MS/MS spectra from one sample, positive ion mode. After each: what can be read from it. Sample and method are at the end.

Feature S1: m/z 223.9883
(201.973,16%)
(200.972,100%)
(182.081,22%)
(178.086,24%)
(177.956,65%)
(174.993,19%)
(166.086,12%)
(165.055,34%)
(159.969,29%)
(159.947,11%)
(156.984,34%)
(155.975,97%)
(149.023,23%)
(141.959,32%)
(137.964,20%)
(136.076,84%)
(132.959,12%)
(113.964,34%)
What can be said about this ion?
Likely inorganic or metal-containing ion. Confidence 0.80. RT 1.3 min.

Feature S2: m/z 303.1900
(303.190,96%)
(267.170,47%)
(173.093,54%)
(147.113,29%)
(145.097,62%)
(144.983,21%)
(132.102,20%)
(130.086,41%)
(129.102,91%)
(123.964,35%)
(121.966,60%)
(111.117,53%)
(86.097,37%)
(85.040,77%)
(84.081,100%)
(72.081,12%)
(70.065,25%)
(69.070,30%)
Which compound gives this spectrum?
Ion formula probably C14H27N2O5+. Confidence 0.72. RT 1.3 min.
Peaks:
- 303.190 C14H27N2O5+ (precursor)
- 267.170 C14H23N2O3+ loss of 2 H2O
- 173.093 C7H13N2O3+ loss of C7H14O2
- 147.113 C6H15N2O2+ loss of C8H12O3
- 145.097 C6H13N2O2+ loss of C8H14O3
- 132.102 C6H14NO2+ loss of C8H13NO3
- 130.086 C6H12NO2+ loss of C8H15NO3
- 129.102 C6H13N2O+ loss of C8H14O4
- 111.117 C8H15+ loss of C6H12N2O5
- 86.097 C5H12N+
- 85.040 C3H5N2O+
- 84.081 C5H10N+
- 72.081 C4H10N+
- 70.065 C4H8N+
- 69.070 C5H9+

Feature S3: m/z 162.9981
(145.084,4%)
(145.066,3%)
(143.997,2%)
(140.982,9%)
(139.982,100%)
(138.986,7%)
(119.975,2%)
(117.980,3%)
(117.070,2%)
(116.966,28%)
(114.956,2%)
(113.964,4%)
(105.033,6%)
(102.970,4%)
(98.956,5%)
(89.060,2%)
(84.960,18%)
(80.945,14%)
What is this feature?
Likely inorganic or metal-containing ion. Confidence 0.80. RT 1.4 min.

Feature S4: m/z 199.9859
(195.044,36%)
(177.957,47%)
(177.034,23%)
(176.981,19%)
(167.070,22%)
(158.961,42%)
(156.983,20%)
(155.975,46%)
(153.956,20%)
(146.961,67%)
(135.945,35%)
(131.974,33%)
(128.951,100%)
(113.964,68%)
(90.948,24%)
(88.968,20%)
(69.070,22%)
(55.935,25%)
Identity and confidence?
Likely inorganic or metal-containing ion. Confidence 0.80. RT 1.3 min.

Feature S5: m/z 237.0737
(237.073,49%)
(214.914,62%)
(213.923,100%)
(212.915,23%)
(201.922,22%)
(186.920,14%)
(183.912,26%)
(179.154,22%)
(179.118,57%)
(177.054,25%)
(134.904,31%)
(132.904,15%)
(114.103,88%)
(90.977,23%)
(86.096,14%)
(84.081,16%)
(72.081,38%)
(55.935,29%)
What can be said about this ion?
Fragments with one fitting formula: 86.096 C5H12N+, 84.081 C5H10N+, 72.081 C4H10N+. Commonly read as 84.081 (lysine or pipecolate immonium), though other structures fit. RT 1.4 min.

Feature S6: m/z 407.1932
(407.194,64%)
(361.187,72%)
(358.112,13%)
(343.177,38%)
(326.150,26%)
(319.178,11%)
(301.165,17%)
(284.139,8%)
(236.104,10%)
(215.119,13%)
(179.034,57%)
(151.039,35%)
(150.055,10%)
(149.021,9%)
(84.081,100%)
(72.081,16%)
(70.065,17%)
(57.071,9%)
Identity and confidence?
Losses from the precursor: CH2O2 to 361.187, CH2O2 + H2O to 343.177. Fragments with one fitting formula: 84.081 C5H10N+, 72.081 C4H10N+, 70.065 C4H8N+, 57.071 C4H9+. Commonly read as 84.081 (lysine or pipecolate immonium), 70.065 (proline immonium), though other structures fit. Candidate ion formulas, none certain: C19H27N4O6+, score 0.29. RT 1.4 min.

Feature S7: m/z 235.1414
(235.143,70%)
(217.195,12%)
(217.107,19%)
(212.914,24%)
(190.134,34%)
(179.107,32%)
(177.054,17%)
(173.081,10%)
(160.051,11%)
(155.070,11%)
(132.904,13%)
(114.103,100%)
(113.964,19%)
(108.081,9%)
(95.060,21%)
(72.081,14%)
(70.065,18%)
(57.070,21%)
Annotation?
Fragments with one fitting formula: 108.081 C7H10N+, 95.060 C5H7N2+, 72.081 C4H10N+, 70.065 C4H8N+, 57.070 C4H9+. Commonly read as 70.065 (proline immonium), though other structures fit. RT 1.3 min.

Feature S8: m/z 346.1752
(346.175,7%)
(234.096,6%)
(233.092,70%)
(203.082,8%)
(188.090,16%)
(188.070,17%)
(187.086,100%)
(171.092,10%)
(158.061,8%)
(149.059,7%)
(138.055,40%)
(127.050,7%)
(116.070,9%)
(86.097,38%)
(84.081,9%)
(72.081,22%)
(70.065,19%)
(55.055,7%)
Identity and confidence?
Fragments with one fitting formula: 116.070 C5H10NO2+, 86.097 C5H12N+, 84.081 C5H10N+, 72.081 C4H10N+, 70.065 C4H8N+, 55.055 C4H7+. Commonly read as 86.097 (leucine or isoleucine immonium), 70.065 (proline immonium), though other structures fit. Candidate ion formulas, none certain: C18H24N3O4+, score 0.46. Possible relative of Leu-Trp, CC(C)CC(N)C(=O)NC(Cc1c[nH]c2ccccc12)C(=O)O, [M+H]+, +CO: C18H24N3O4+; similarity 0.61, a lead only. RT 1.4 min.

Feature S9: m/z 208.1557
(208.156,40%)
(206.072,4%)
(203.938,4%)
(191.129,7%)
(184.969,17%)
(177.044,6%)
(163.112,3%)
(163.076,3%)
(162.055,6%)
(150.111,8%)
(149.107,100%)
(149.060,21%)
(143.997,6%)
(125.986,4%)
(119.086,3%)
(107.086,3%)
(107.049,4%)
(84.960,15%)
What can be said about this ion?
Ion formula probably C10H18N5+. The call may need more than this one scan. Confidence 0.75. RT 1.4 min.
Structure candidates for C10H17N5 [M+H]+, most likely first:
- 2-[4-(pyridin-2-ylamino)butyl]guanidine, NC(N)=NCCCCNc1ccccn1 0.10
- something else 0.90
Peaks:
- 208.156 C10H18N5+ (precursor)
- 191.129 C10H15N4+ loss of NH3
- 149.107 C9H13N2+ loss of CH5N3

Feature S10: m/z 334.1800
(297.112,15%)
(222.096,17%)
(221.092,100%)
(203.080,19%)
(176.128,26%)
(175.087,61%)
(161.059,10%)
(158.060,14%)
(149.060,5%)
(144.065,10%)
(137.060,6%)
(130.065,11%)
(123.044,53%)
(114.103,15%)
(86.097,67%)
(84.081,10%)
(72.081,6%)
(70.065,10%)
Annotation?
Fragments with one fitting formula: 144.065 C6H10NO3+, 130.065 C9H8N+, 86.097 C5H12N+, 84.081 C5H10N+, 72.081 C4H10N+, 70.065 C4H8N+. Commonly read as 86.097 (leucine or isoleucine immonium), though other structures fit. Candidate ion formulas, none certain: C14H28N3O4S+, score 0.25. RT 1.4 min.

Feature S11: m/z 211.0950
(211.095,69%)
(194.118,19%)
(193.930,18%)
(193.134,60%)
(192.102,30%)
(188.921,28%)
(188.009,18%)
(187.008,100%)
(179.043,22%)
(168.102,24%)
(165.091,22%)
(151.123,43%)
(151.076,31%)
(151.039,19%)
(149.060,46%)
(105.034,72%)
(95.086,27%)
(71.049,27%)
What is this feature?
Losses from the precursor: CH2O2 to 165.091. Fragments with one fitting formula: 95.086 C7H11+. RT 1.3 min.

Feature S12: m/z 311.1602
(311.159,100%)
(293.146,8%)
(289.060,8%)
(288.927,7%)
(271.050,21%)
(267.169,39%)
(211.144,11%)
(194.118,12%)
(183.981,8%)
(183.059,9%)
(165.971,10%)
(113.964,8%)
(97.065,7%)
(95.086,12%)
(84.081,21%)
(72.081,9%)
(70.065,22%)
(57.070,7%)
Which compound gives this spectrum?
C15H23N2O5+; most likely C15H22N2O5 as [M+H]+. No structure assigned. A better scan would help confirm this. Confidence 0.74. RT 1.3 min.
Peaks:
- 311.159 C15H23N2O5+ (precursor)
- 267.169 C14H23N2O3+ loss of CO2
- 211.144 C11H19N2O2+ loss of C4H4O3
- 194.118 C11H16NO2+ loss of C4H7NO3
- 97.065 C6H9O+
- 95.086 C7H11+
- 84.081 C5H10N+
- 72.081 C4H10N+
- 70.065 C4H8N+
- 57.070 C4H9+

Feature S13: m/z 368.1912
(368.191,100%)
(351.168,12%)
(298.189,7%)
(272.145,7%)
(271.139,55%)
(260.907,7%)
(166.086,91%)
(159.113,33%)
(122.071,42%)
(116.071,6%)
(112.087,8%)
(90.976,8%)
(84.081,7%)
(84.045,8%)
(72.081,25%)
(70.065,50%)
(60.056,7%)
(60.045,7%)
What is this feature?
Fragments with one fitting formula: 116.071 C5H10NO2+, 84.081 C5H10N+, 84.045 C4H6NO+, 72.081 C4H10N+, 70.065 C4H8N+, 60.045 C2H6NO+. Commonly read as 70.065 (proline immonium), though other structures fit. RT 1.4 min.

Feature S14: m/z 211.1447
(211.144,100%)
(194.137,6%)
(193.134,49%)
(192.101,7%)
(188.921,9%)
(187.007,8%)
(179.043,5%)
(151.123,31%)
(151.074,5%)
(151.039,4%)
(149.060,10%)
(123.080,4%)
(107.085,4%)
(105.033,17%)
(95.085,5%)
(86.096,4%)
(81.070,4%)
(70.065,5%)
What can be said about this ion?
Ion formula probably C11H19N2O2+. A better scan would help confirm this. Confidence 0.65. RT 1.3 min.
Peaks:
- 211.144 C11H19N2O2+ (precursor)
- 193.134 C11H17N2O+ loss of H2O
- 151.123 C9H15N2+ loss of C2H4O2
- 151.074 C9H11O2+ loss of C2H8N2
- 123.080 C8H11O+ loss of C3H8N2O
- 107.085 C8H11+ loss of C3H8N2O2
- 105.033 C7H5O+ loss of C4H14N2O
- 95.085 C7H11+ loss of C4H8N2O2
- 86.096 C5H12N+ loss of C6H7NO2
- 81.070 C6H9+ loss of C5H10N2O2
- 70.065 C4H8N+ loss of C7H11NO2

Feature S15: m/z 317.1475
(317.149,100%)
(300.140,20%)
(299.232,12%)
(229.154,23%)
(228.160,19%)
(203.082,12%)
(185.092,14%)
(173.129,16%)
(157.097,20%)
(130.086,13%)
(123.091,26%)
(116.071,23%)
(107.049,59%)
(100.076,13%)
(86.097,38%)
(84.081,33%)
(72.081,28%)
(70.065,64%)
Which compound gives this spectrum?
Ion formula probably C15H22N2NaO4+. This ion alone may not settle the call. Confidence 0.89. RT 1.4 min.
Peaks:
- 317.149 C15H22N2NaO4+ (precursor)
- 229.154 C11H21N2O3+ loss of C4HNaO
- 185.092 C8H13N2O3+ loss of C7H9NaO
- 173.129 C8H17N2O2+ loss of C7H5NaO2
- 157.097 C7H13N2O2+ loss of C8H9NaO2
- 130.086 C6H12NO2+ loss of C9H10NNaO2
- 123.091 C7H11N2+ loss of C8H11NaO4
- 116.071 C5H10NO2+
- 107.049 C7H7O+
- 100.076 C5H10NO+
- 86.097 C5H12N+
- 84.081 C5H10N+
- 72.081 C4H10N+
- 70.065 C4H8N+

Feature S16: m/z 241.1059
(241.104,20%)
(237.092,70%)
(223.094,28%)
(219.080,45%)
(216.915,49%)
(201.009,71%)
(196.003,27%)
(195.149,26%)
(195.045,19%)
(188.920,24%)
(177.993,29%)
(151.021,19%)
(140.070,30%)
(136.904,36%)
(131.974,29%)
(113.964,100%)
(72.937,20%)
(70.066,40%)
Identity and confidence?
Losses from the precursor: H2O to 223.094. Fragments with one fitting formula: 70.066 C4H8N+. Commonly read as 70.066 (proline immonium), though other structures fit. RT 1.3 min.

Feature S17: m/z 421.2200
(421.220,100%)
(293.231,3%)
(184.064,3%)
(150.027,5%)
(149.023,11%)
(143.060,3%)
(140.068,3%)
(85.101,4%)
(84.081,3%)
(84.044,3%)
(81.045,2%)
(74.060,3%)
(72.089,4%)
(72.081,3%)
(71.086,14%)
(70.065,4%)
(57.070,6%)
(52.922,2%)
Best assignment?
Fragments with one fitting formula: 143.060 C9H7N2+, 85.101 C6H13+, 84.081 C5H10N+, 84.044 C4H6NO+, 81.045 C4H5N2+, 74.060 C3H8NO+, 72.081 C4H10N+, 71.086 C5H11+, 70.065 C4H8N+, 57.070 C4H9+. Commonly read as 84.081 (lysine or pipecolate immonium), 84.044 (glutamate or glutamine fragment), 70.065 (proline immonium), though other structures fit. RT 1.3 min.

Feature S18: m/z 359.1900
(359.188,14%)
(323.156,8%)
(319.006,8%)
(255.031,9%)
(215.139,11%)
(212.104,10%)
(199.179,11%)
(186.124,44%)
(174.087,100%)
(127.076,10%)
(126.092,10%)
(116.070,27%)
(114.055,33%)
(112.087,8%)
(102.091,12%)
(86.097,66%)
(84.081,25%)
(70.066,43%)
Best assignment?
Fragments with one fitting formula: 116.070 C5H10NO2+, 114.055 C5H8NO2+, 86.097 C5H12N+, 84.081 C5H10N+, 70.066 C4H8N+. Commonly read as 86.097 (leucine or isoleucine immonium), 84.081 (lysine or pipecolate immonium), 70.066 (proline immonium), though other structures fit. RT 1.3 min.

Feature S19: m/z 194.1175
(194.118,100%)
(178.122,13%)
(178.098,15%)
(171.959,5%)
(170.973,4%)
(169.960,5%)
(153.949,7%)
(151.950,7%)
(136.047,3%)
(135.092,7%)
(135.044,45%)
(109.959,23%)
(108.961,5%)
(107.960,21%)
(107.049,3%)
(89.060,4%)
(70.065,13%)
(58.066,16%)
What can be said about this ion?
C11H16NO2+; most likely C11H15NO2 as [M+H]+. No structure assigned. RT 1.3 min.

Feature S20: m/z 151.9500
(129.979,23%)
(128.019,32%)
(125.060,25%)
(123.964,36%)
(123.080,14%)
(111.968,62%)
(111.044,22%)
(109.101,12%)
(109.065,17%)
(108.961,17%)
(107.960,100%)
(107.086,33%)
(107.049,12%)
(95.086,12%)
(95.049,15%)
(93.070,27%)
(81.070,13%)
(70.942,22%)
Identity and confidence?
Losses from the precursor: CO2 to 107.960. RT 1.4 min.

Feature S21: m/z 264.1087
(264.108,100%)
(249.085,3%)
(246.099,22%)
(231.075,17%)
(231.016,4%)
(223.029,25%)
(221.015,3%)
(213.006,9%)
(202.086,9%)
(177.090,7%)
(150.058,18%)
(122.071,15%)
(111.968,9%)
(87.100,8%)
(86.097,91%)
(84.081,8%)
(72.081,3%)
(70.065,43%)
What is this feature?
Ion formula probably C11H14N5O3+. A better scan would help confirm this. RT 1.4 min.

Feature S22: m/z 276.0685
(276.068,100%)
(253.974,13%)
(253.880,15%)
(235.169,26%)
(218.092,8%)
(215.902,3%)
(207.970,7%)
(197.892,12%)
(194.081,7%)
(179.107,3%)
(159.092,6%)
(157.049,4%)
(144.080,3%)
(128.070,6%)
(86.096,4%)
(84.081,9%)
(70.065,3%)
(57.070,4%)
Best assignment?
Fragments with one fitting formula: 144.080 C10H10N+, 70.065 C4H8N+, 57.070 C4H9+. RT 1.3 min.

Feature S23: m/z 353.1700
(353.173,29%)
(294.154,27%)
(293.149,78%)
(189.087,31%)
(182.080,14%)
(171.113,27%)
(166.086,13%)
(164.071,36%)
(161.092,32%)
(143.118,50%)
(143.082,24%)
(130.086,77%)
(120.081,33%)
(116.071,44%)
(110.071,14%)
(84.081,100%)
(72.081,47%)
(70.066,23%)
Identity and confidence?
Losses from the precursor: C2H4O2 to 293.149. Fragments with one fitting formula: 120.081 C8H10N+, 116.071 C5H10NO2+, 84.081 C5H10N+, 72.081 C4H10N+, 70.066 C4H8N+. Commonly read as 120.081 (phenylalanine immonium), 84.081 (lysine or pipecolate immonium), 70.066 (proline immonium), though other structures fit. Candidate ion formulas, none certain: C17H25N2O6+, score 0.27. RT 1.4 min.

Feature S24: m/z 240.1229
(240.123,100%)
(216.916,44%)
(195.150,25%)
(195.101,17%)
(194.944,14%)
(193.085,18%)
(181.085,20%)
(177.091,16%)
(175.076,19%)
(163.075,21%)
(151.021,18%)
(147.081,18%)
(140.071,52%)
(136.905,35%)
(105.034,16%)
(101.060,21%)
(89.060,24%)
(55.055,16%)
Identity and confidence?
C12H18NO4+; most likely C12H17NO4 as [M+H]+. No structure assigned. A better scan would help confirm this. Confidence 0.83. RT 1.3 min.
Peaks:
- 240.123 C12H18NO4+ (precursor)
- 195.101 C11H15O3+ loss of CH3NO
- 193.085 C11H13O3+ loss of CH5NO
- 181.085 C10H13O3+ loss of C2H5NO
- 177.091 C11H13O2+ loss of CH5NO2
- 175.076 C11H11O2+ loss of CH7NO2
- 163.075 C10H11O2+ loss of C2H7NO2
- 147.081 C10H11O+ loss of C2H7NO3
- 140.071 C7H10NO2+ loss of C5H8O2
- 105.034 C7H5O+ loss of C5H13NO3
- 101.060 C5H9O2+ loss of C7H9NO2
- 89.060 C4H9O2+ loss of C8H9NO2
- 55.055 C4H7+ loss of C8H11NO4

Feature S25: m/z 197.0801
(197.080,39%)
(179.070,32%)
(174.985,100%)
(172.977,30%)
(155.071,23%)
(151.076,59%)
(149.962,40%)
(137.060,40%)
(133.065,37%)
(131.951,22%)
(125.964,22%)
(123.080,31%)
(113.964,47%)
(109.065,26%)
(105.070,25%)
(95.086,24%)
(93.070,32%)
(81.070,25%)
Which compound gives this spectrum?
Losses from the precursor: H2O to 179.070, CH2O2 to 151.076, C2H4O2 to 137.060, CH2O2 + H2O to 133.065. Fragments with one fitting formula: 105.070 C8H9+, 95.086 C7H11+, 93.070 C7H9+, 81.070 C6H9+. RT 1.3 min.

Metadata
Source: Rattus norvegicus
Instrument: Q Exactive
Preparation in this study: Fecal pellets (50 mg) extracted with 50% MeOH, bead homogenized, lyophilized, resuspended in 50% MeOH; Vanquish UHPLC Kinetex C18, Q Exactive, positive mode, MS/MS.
This injection: material: feces
Study: ONR RatStudy
Keywords: Sleep Deprivation
